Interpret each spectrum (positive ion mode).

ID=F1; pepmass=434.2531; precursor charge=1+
55.055 ... 20
56.050 ... 21
69.070 ... 20
70.065 ... 253 "C4H8N+"
72.081 ... 476 "C4H10N+"
73.084 ... 25
74.060 ... 21
84.045 ... 385 "C4H6NO+"
84.081 ... 46 "C5H10N+"
86.097 ... 848 "C5H12N+"
87.100 ... 50
102.055 ... 22
104.053 ... 28
110.071 ... 49 "C5H8N3+"
116.071 ... 45 "C5H10NO2+"
118.086 ... 36
120.081 ... 183 "C8H10N+"
126.023 ... 24
126.055 ... 999 "C6H8NO2+"
127.059 ... 81
129.102 ... 40
130.087 ... 20
132.102 ... 66 "C6H14NO2+"
136.076 ... 67 "C8H10NO+"
137.060 ... 70 "C8H9O2+"
143.118 ... 33
159.092 ... 22
185.165 ... 51 "C10H21N2O+"
186.076 ... 23
186.124 ... 20
204.087 ... 63 "C8H14NO5+"
215.139 ... 41 "C10H19N2O3+"
221.129 ... 22
231.170 ... 671 "C11H23N2O3+"
232.174 ... 99
263.139 ... 41
ID: C19H36N3O8+; most likely C19H35N3O8 as [M+H]+. No structure assigned. It comes off at 2.5 min.

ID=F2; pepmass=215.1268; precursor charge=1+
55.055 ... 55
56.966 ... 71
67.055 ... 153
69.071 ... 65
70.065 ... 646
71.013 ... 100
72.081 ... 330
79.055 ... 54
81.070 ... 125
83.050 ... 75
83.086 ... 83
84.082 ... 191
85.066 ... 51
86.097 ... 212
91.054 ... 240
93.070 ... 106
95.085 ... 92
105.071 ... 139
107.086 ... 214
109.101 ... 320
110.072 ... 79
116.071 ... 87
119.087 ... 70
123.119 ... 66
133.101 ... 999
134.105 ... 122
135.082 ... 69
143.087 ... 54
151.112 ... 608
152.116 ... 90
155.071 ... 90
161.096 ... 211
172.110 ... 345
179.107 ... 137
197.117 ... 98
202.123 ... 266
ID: Losses from the precursor: 2 H2O to 179.107, 3 H2O to 161.096, CH2O2 + H2O to 151.112. Low-mass fragments fit 109.101 C8H13+, 107.086 C8H11+, 95.085 C7H11+, 93.070 C7H9+, 86.097 C5H12N+, 85.066 C5H9O+, 84.082 C5H10N+, 83.086 C6H11+, 83.050 C5H7O+, 81.070 C6H9+, 79.055 C6H7+, 72.081 C4H10N+, 71.013 C3H3O2+, 70.065 C4H8N+, 69.071 C5H9+, 67.055 C5H7+, 55.055 C4H7+. It comes off at 2.5 min.

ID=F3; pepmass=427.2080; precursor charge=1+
70.065 ... 486 "C4H8N+"
72.081 ... 378 "C4H10N+"
84.044 ... 43 "C4H6NO+"
84.081 ... 68 "C5H10N+"
85.028 ... 39
86.096 ... 538 "C5H12N+"
105.070 ... 46 "C8H9+"
110.071 ... 122
116.071 ... 76 "C5H10NO2+"
118.086 ... 56 "C5H12NO2+"
120.081 ... 999 "C8H10N+"
121.084 ... 80
126.022 ... 38
129.102 ... 87 "C6H13N2O+"
134.097 ... 113 "C9H12N+"
136.076 ... 194 "C8H10NO+"
144.081 ... 70 "C10H10N+"
152.107 ... 41 "C9H14NO+"
162.091 ... 999 "C10H12NO+"
163.095 ... 137
171.149 ... 92 "C9H19N2O+"
173.128 ... 73 "C8H17N2O2+"
185.165 ... 61 "C10H21N2O+"
198.091 ... 39
199.145 ... 102 "C10H19N2O2+"
199.181 ... 38
201.124 ... 77 "C9H17N2O3+"
213.160 ... 48 "C11H21N2O2+"
229.155 ... 234 "C11H21N2O3+ (loss of C9H10O5)"
231.170 ... 81 "C11H23N2O3+ (loss of C9H8O5)"
261.159 ... 55 "C15H21N2O2+ (loss of C5H10O6)"
263.138 ... 50 "C14H19N2O3+ (loss of C6H12O5)"
265.154 ... 180 "C14H21N2O3+ (loss of C6H10O5)"
307.164 ... 410 "C16H23N2O4+ (loss of C4H8O4)"
308.168 ... 110
343.165 ... 106 "C19H23N2O4+ (loss of CH8O4)"
ID: Ion formula probably C20H31N2O8+. It comes off at 2.5 min.

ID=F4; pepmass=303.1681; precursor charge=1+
70.065 ... 63 "C4H8N+"
72.081 ... 48 "C4H10N+"
81.070 ... 19
84.081 ... 33
86.096 ... 146 "C5H12N+"
93.070 ... 17
95.086 ... 25
96.081 ... 22
105.070 ... 17
107.086 ... 24
110.071 ... 26
119.085 ... 19
120.081 ... 64 "C8H10N+ (loss of C9H13NO3)"
124.076 ... 244 "C7H10NO+ (loss of C10H13NO2)"
125.079 ... 20
126.022 ... 26
129.102 ... 31
131.086 ... 18
132.102 ... 21
133.101 ... 27
136.076 ... 26
137.060 ... 24
138.092 ... 40
143.118 ... 49 "C7H15N2O+ (loss of C10H8O2)"
145.101 ... 22
146.027 ... 17
151.039 ... 17
151.112 ... 19
164.070 ... 59 "C9H10NO2+ (loss of C8H13NO)"
171.115 ... 17
179.107 ... 26
180.102 ... 999 "C10H14NO2+ (loss of C7H9NO)"
181.105 ... 132
229.159 ... 28
269.190 ... 30
287.199 ... 29
ID: Ion formula probably C17H23N2O3+. It comes off at 2.6 min.

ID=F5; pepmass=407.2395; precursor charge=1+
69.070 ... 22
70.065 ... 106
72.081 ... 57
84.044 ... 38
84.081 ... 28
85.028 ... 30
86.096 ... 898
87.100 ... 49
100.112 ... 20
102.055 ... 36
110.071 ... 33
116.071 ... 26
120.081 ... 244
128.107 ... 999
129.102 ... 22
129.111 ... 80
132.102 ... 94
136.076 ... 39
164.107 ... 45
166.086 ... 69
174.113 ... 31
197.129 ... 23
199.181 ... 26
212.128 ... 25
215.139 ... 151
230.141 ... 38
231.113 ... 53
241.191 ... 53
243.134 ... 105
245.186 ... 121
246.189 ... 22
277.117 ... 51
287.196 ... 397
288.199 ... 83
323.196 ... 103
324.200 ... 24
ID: Losses from the precursor: C6H10O5 to 245.186. Low-mass fragments fit 120.081 C8H10N+, 86.096 C5H12N+, 72.081 C4H10N+, 70.065 C4H8N+. Formula candidates: C18H35N2O8+ (86% of fragment height). It comes off at 2.6 min.

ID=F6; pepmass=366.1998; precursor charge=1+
60.045 ... 78 "C2H6NO+"
69.070 ... 43 "C5H9+"
70.065 ... 258 "C4H8N+"
72.081 ... 152 "C4H10N+"
84.045 ... 46 "C4H6NO+"
84.081 ... 77 "C5H10N+"
86.096 ... 641 "C5H12N+"
87.055 ... 88 "C3H7N2O+"
95.086 ... 65 "C7H11+"
107.085 ... 56 "C8H11+"
110.071 ... 115 "C5H8N3+"
119.085 ... 48 "C9H11+"
120.081 ... 305 "C8H10N+"
126.022 ... 51
128.107 ... 79 "C7H14NO+"
129.102 ... 67 "C6H13N2O+"
136.076 ... 76 "C8H10NO+"
143.118 ... 54 "C7H15N2O+"
145.101 ... 57 "C11H13+"
147.117 ... 43 "C11H15+"
159.116 ... 43 "C12H15+"
163.075 ... 58 "C10H11O2+"
166.086 ... 102 "C9H12NO2+"
173.129 ... 999 "C8H17N2O2+ (loss of C10H11NO3)"
174.132 ... 104
201.124 ... 209 "C9H17N2O3+ (loss of C9H11NO2)"
207.113 ... 97 "C11H15N2O2+ (loss of C7H13NO3)"
253.153 ... 51 "C13H21N2O3+ (loss of C5H7NO2)"
267.174 ... 79
285.184 ... 80
303.195 ... 50
313.178 ... 69 "C15H25N2O5+ (loss of C3H3N)"
331.191 ... 142 "C18H25N3O3+•"
347.185 ... 208 "C18H25N3O4+•"
348.188 ... 106
349.203 ... 72
ID: [M+H]+ of C18H27N3O5; a weak lead is Ser-Leu-Phe, CC(C)CC(NC(=O)C(N)CO)C(=O)NC(Cc1ccccc1)C(=O)O or something close to it. Likely class: Polypeptides. It comes off at 2.6 min.
Possible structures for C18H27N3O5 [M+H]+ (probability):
Ser-Ile-Phe, CCC(C)C(NC(=O)C(N)CO)C(=O)NC(Cc1ccccc1)C(=O)O, p=0.23
Ser-Leu-Phe, CC(C)CC(NC(=O)C(N)CO)C(=O)NC(Cc1ccccc1)C(=O)O, p=0.13
other, p=0.64

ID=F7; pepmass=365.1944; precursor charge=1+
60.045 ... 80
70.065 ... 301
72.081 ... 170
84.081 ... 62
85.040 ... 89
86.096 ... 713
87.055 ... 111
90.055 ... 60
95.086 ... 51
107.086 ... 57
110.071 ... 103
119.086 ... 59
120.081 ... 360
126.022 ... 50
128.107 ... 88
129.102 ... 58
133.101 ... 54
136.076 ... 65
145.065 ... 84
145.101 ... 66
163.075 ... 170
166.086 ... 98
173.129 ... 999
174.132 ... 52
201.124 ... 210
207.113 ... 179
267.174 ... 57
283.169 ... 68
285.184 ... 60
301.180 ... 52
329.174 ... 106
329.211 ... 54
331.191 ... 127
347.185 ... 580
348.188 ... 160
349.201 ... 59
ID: Losses from the precursor: H2O to 347.185, 2 H2O to 329.174. Low-mass fragments fit 145.101 C11H13+, 133.101 C10H13+, 120.081 C8H10N+, 119.086 C9H11+, 107.086 C8H11+, 95.086 C7H11+, 90.055 C3H8NO2+, 87.055 C3H7N2O+, 86.096 C5H12N+, 85.040 C3H5N2O+, 84.081 C5H10N+, 72.081 C4H10N+, 70.065 C4H8N+, 60.045 C2H6NO+. It comes off at 2.6 min.

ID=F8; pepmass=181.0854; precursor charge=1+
55.018 ... 44 "C3H3O+ (loss of C7H10O2)"
67.054 ... 42 "C5H7+ (loss of C5H6O3)"
72.938 ... 25
79.054 ... 88 "C6H7+ (loss of C4H6O3)"
81.034 ... 46 "C5H5O+ (loss of C5H8O2)"
81.070 ... 43 "C6H9+ (loss of C4H4O3)"
91.054 ... 44 "C7H7+ (loss of C3H6O3)"
93.070 ... 93 "C7H9+ (loss of C3H4O3)"
95.049 ... 46 "C6H7O+ (loss of C4H6O2)"
95.086 ... 30
107.049 ... 37
107.086 ... 166 "C8H11+ (loss of C2H2O3)"
109.103 ... 35
113.964 ... 282
117.070 ... 250 "C9H9+ (loss of CH2O2 + H2O)"
119.050 ... 31
119.086 ... 53 "C9H11+ (loss of CH2O3)"
121.101 ... 117
123.044 ... 63 "C7H7O2+ (loss of C3H6O)"
123.082 ... 28
125.023 ... 227 "C6H5O3+ (loss of C4H8)"
131.974 ... 141
135.081 ... 999 "C9H11O+ (loss of CH2O2)"
135.119 ... 26
136.077 ... 192
136.086 ... 120
137.060 ... 66 "C8H9O2+ (loss of C2H4O)"
137.096 ... 85 "C9H13O+ (loss of CO2)"
141.959 ... 46
147.046 ... 26
159.969 ... 84
163.075 ... 61 "C10H11O2+ (loss of H2O)"
163.114 ... 25
164.073 ... 145
165.055 ... 39
181.086 ... 120 "C10H13O3+ precursor"
ID: C10H13O3+; most likely C10H12O3 as [M+H]+. No structure assigned. It comes off at 2.6 min.

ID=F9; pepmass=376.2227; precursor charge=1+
56.050 ... 34
69.070 ... 44 "C5H9+"
70.065 ... 636 "C4H8N+"
71.069 ... 34
72.081 ... 202 "C4H10N+"
84.081 ... 63 "C5H10N+"
86.096 ... 999 "C5H12N+"
87.100 ... 41
104.053 ... 37
110.071 ... 72 "C5H8N3+"
116.071 ... 188 "C5H10NO2+"
120.081 ... 551 "C8H10N+"
126.022 ... 88
129.102 ... 58 "C6H13N2O+"
136.076 ... 51 "C8H10NO+"
137.060 ... 33
166.086 ... 42 "C9H12NO2+"
168.102 ... 90 "C9H14NO2+"
169.133 ... 41 "C9H17N2O+"
183.150 ... 54 "C10H19N2O+ (loss of C10H11NO3)"
199.181 ... 81 "C11H23N2O+ (loss of C9H7NO3)"
211.145 ... 40
217.137 ... 63
222.080 ... 40
229.155 ... 32
233.165 ... 243 "C14H21N2O+ (loss of C6H9NO3)"
244.095 ... 55 "C14H14NO3+ (loss of C6H16N2O)"
251.103 ... 35
252.109 ... 67
257.103 ... 117 "C15H15NO3+•"
261.159 ... 95 "C15H21N2O2+ (loss of C5H9NO2)"
263.139 ... 322 "C14H19N2O3+ (loss of C6H11NO)"
264.142 ... 63
265.155 ... 62 "C14H21N2O3+ (loss of C6H9NO)"
360.117 ... 37
376.223 ... 51 "C20H30N3O4+ precursor"
ID: C20H30N3O4+; most likely C20H29N3O4 as [M+H]+. No structure assigned. It comes off at 2.6 min.

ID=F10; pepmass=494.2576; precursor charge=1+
70.065 ... 471 "C4H8N+"
72.081 ... 302 "C4H10N+"
74.060 ... 67 "C3H8NO+"
84.044 ... 69 "C4H6NO+"
84.081 ... 70 "C5H10N+"
86.096 ... 838 "C5H12N+"
87.100 ... 49
102.055 ... 54 "C4H8NO2+"
110.071 ... 682 "C5H8N3+"
116.071 ... 75 "C5H10NO2+"
120.081 ... 999 "C8H10N+"
121.084 ... 104
126.022 ... 102
129.102 ... 55 "C6H13N2O+"
131.081 ... 46 "C5H11N2O2+"
132.102 ... 62 "C6H14NO2+"
136.076 ... 168 "C8H10NO+"
138.066 ... 94 "C6H8N3O+"
141.066 ... 74 "C6H9N2O2+"
159.076 ... 70 "C6H11N2O3+"
173.129 ... 96 "C8H17N2O2+"
177.102 ... 253 "C10H13N2O+"
178.134 ... 231 "C10H16N3+"
198.088 ... 156 "C8H12N3O3+"
201.123 ... 59 "C9H17N2O3+"
205.097 ... 97 "C11H13N2O2+"
215.139 ... 154 "C10H19N2O3+"
216.099 ... 45 "C8H14N3O4+"
223.155 ... 663
229.155 ... 80 "C11H21N2O3+"
233.167 ... 72
251.150 ... 484
261.159 ... 58 "C15H21N2O2+"
279.169 ... 110 "C15H23N2O3+"
335.171 ... 119 "C16H23N4O4+ (loss of C7H13NO3)"
346.224 ... 127
ID: C23H36N5O7+; most likely C23H35N5O7 as [M+H]+. No structure assigned. Likely class: Polypeptides. This scan alone may not settle the call. It comes off at 2.6 min.

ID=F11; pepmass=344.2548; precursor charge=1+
55.055 ... 13
69.070 ... 14
70.065 ... 64 "C4H8N+"
72.081 ... 505 "C4H10N+"
73.084 ... 25
84.081 ... 43 "C5H10N+"
85.028 ... 17
86.096 ... 999 "C5H12N+"
87.100 ... 63
95.086 ... 14
105.070 ... 11
107.085 ... 11
110.071 ... 18
116.071 ... 13
119.086 ... 22
120.081 ... 23
126.022 ... 29
129.102 ... 20
130.086 ... 11
132.102 ... 54 "C6H14NO2+"
137.060 ... 11
137.097 ... 15
157.133 ... 14
173.129 ... 19
185.165 ... 783 "C10H21N2O+ (loss of C7H13NO3)"
186.169 ... 101
187.144 ... 20
199.181 ... 41 "C11H23N2O+ (loss of C6H11NO3)"
213.160 ... 315 "C11H21N2O2+ (loss of C6H13NO2)"
214.163 ... 51
215.139 ... 16
227.175 ... 14
231.170 ... 55 "C11H23N2O3+ (loss of C6H11NO)"
235.148 ... 17
245.186 ... 20
281.153 ... 20
ID: [M+H]+ of C17H33N3O4; a weak lead is Val-Leu-Ile, CCC(C)C(NC(=O)C(CC(C)C)NC(=O)C(N)C(C)C)C(=O)O or something close to it. Likely class: Polypeptides. It comes off at 2.6 min.
Possible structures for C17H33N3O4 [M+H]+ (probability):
Val-Ile-Ile, CCC(C)C(NC(=O)C(NC(=O)C(N)C(C)C)C(C)CC)C(=O)O, p=0.06
Val-Ile-Leu, CCC(C)C(NC(=O)C(N)C(C)C)C(=O)NC(CC(C)C)C(=O)O, p=0.04
Val-Leu-Ile, CCC(C)C(NC(=O)C(CC(C)C)NC(=O)C(N)C(C)C)C(=O)O, p=0.03
other, p=0.87

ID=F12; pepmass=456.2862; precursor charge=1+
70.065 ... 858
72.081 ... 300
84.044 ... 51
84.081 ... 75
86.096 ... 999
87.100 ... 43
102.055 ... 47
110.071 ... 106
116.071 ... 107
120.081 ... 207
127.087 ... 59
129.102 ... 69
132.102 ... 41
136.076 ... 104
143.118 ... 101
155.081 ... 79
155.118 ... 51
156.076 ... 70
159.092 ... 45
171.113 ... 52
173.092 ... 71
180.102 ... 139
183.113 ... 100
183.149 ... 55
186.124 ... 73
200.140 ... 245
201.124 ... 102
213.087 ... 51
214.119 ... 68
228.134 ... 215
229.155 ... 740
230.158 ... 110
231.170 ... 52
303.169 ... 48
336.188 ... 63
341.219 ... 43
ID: Low-mass fragments fit 120.081 C8H10N+, 116.071 C5H10NO2+, 86.096 C5H12N+, 84.081 C5H10N+, 84.044 C4H6NO+, 72.081 C4H10N+, 70.065 C4H8N+. Formula candidates: C26H38N3O4+ (96% of fragment height). It comes off at 2.6 min.

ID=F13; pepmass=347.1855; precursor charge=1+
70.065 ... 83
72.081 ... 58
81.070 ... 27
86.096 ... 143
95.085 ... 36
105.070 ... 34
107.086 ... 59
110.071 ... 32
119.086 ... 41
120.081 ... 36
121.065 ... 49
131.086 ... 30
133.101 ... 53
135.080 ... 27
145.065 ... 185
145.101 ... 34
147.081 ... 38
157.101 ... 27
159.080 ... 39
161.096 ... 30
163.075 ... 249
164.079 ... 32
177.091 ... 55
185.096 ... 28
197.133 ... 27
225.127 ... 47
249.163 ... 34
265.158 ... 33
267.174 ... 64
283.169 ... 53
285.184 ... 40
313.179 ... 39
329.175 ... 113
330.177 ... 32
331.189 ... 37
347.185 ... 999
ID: Losses from the precursor: H2O to 329.175, CH2O2 + H2O to 283.169. Low-mass fragments fit 157.101 C12H13+, 145.101 C11H13+, 133.101 C10H13+, 131.086 C10H11+, 120.081 C8H10N+, 119.086 C9H11+, 107.086 C8H11+, 105.070 C8H9+, 95.085 C7H11+, 86.096 C5H12N+, 81.070 C6H9+, 72.081 C4H10N+, 70.065 C4H8N+. Formula candidates: C21H23N4O+ (96% of fragment height). It comes off at 2.6 min.

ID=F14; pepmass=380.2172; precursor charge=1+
56.050 ... 46 "C3H6N+"
69.070 ... 31
70.065 ... 225 "C4H8N+"
72.081 ... 105 "C4H10N+"
74.060 ... 148 "C3H8NO+"
84.044 ... 75 "C4H6NO+"
84.081 ... 49 "C5H10N+"
86.096 ... 597 "C5H12N+"
87.100 ... 37
101.071 ... 202 "C4H9N2O+"
110.071 ... 69 "C5H8N3+"
116.071 ... 44 "C5H10NO2+"
120.081 ... 526 "C8H10N+"
121.084 ... 56
126.022 ... 74
132.102 ... 70 "C6H14NO2+"
136.076 ... 54 "C8H10NO+"
142.123 ... 42 "C8H16NO+"
143.118 ... 75 "C7H15N2O+"
159.092 ... 42 "C10H11N2+"
166.086 ... 69 "C9H12NO2+"
176.107 ... 213 "C11H14NO+"
187.144 ... 999 "C9H19N2O2+ (loss of C10H11NO3)"
188.148 ... 124
193.122 ... 36
197.129 ... 31
215.139 ... 249 "C10H19N2O3+ (loss of C9H11NO2)"
216.142 ... 37
221.129 ... 290 "C12H17N2O2+ (loss of C7H13NO3)"
222.131 ... 46
233.148 ... 66 "C10H21N2O4+ (loss of C9H9NO)"
249.123 ... 130 "C13H17N2O3+ (loss of C6H13NO2)"
281.152 ... 40
301.153 ... 104 "C17H21N2O3+ (loss of C2H9NO2)"
327.195 ... 33
363.215 ... 41
ID: C19H30N3O5+; most likely C19H29N3O5 as [M+H]+. No structure assigned. Likely class: Polypeptides. It comes off at 2.6 min.
Possible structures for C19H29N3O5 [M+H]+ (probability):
Thr-Phe-Ile, CCC(C)C(NC(=O)C(Cc1ccccc1)NC(=O)C(N)C(C)O)C(=O)O, p=0.16
Thr-Phe-Leu, CC(C)CC(NC(=O)C(Cc1ccccc1)NC(=O)C(N)C(C)O)C(=O)O, p=0.05
other, p=0.79

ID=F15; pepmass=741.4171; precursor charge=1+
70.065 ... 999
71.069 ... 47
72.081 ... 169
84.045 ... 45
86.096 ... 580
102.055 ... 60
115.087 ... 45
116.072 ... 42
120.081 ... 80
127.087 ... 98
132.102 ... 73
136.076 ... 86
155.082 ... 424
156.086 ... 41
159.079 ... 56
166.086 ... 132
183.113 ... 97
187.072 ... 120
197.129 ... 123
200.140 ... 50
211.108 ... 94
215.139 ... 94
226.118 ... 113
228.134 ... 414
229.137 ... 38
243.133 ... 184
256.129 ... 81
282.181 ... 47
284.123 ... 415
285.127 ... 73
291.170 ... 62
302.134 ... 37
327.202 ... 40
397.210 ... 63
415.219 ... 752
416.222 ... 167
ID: Low-mass fragments fit 120.081 C8H10N+, 102.055 C4H8NO2+, 86.096 C5H12N+, 72.081 C4H10N+, 70.065 C4H8N+. It comes off at 2.6 min.

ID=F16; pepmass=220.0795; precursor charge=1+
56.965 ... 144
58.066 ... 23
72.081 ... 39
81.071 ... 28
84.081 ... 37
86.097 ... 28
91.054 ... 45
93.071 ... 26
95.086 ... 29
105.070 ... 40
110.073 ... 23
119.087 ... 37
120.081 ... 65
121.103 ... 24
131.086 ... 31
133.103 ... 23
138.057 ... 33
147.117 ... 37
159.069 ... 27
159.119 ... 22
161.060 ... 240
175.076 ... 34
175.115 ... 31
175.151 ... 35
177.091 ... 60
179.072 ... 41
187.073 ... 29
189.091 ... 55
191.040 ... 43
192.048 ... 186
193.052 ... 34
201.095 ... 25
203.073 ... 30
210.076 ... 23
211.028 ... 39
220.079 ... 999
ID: Losses from the precursor: C2H4 to 192.048. Low-mass fragments fit 131.086 C10H11+, 120.081 C8H10N+, 105.070 C8H9+, 95.086 C7H11+, 93.071 C7H9+, 91.054 C7H7+, 81.071 C6H9+, 58.066 C3H8N+. It comes off at 2.6 min.

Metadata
Source: Mus musculus
Instrument: Q-Exactive
Study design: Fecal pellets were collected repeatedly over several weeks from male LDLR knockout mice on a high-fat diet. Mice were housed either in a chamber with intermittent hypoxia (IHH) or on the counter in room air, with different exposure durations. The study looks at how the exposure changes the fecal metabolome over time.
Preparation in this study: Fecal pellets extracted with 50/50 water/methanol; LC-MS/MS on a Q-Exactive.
Run details: material: feces; dose: 8 weeks; treatment: room air control; extract: 50/50 water/methanol; latitude and longitude as deposited: 32.84 N, 117.26 W; medium: high-fat diet; time: collection 9; cage: 3; genotype: LDLR knockout; setting: On counter
Project: Mouse Fecal Metabolites
Repository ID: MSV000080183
